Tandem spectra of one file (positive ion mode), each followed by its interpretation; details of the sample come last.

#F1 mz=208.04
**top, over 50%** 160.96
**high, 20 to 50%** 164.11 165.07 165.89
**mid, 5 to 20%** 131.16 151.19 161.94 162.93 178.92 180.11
Reads as inorganic or metal-containing ion. This scan alone may not settle the call. (p = 0.78). tR 516 s.

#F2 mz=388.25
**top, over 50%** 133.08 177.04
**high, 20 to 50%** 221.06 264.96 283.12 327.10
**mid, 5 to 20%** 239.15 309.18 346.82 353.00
Ion formula probably C16H38NO9+. tR 521 s.

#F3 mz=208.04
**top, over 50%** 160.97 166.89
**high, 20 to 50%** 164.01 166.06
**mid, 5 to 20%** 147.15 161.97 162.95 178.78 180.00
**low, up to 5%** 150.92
Reads as inorganic or metal-containing ion. This scan alone may not settle the call. (p = 0.76). tR 524 s.

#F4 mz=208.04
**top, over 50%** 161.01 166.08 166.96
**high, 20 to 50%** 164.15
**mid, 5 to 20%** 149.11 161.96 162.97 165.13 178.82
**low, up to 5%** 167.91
Reads as inorganic or metal-containing ion. This scan alone may not settle the call. (p = 0.77). tR 525 s.

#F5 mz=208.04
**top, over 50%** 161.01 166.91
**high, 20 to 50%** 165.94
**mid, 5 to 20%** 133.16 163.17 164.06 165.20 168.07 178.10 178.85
Reads as inorganic or metal-containing ion. This scan alone may not settle the call. (p = 0.78). tR 526 s.

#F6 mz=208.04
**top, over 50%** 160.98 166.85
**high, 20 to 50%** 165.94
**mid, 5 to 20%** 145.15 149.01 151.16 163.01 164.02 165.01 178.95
Reads as inorganic or metal-containing ion. This scan alone may not settle the call. (p = 0.78). tR 527 s.

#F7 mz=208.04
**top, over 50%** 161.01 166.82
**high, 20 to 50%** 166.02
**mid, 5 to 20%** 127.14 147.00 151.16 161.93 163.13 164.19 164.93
Reads as inorganic or metal-containing ion. This scan alone may not settle the call. (p = 0.78). tR 567 s.

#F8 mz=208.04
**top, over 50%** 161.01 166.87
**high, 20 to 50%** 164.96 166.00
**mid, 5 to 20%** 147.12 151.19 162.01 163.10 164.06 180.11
Reads as inorganic or metal-containing ion. This scan alone may not settle the call. (p = 0.78). tR 575 s.

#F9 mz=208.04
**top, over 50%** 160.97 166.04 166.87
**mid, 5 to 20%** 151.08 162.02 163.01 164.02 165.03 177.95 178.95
Reads as inorganic or metal-containing ion. This scan alone may not settle the call. (p = 0.78). tR 576 s.

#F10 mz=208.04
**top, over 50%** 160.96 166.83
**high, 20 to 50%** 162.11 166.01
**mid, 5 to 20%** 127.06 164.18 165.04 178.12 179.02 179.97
Reads as inorganic or metal-containing ion. This scan alone may not settle the call. (p = 0.78). tR 577 s.

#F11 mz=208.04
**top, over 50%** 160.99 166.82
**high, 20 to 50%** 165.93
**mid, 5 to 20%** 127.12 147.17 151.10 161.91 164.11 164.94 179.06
Reads as inorganic or metal-containing ion. (p = 0.80). tR 578 s.

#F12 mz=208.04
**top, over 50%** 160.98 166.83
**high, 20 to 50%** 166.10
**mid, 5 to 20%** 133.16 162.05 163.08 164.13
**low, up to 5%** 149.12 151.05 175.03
Reads as inorganic or metal-containing ion. This scan alone may not settle the call. (p = 0.78). tR 579 s.

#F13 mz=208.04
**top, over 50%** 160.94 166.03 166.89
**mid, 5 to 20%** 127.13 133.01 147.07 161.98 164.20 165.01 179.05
Reads as inorganic or metal-containing ion. This scan alone may not settle the call. (p = 0.78). tR 580 s.

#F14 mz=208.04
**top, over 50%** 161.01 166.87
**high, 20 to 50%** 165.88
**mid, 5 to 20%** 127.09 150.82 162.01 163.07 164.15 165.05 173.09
Reads as inorganic or metal-containing ion. This scan alone may not settle the call. (p = 0.78). tR 582 s.

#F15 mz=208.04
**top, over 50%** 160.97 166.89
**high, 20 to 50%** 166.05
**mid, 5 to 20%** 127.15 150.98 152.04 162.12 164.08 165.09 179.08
Reads as inorganic or metal-containing ion. This scan alone may not settle the call. (p = 0.78). tR 583 s.

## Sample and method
Organism or sample type: Thalassiosira pseudonana
Instrument: Thermo Scientific LTQ FT Ultra
Study design: The study characterizes dissolved organic matter produced by the diatom Thalassiosira pseudonana using untargeted metabolomics. It profiles both intracellular (endo) and extracellular (exo) metabolites.
Run details: method: reverse phase LC, LTQ FT Ultra, ESI positive; extract: 90:10 water:acetonitrile
Study: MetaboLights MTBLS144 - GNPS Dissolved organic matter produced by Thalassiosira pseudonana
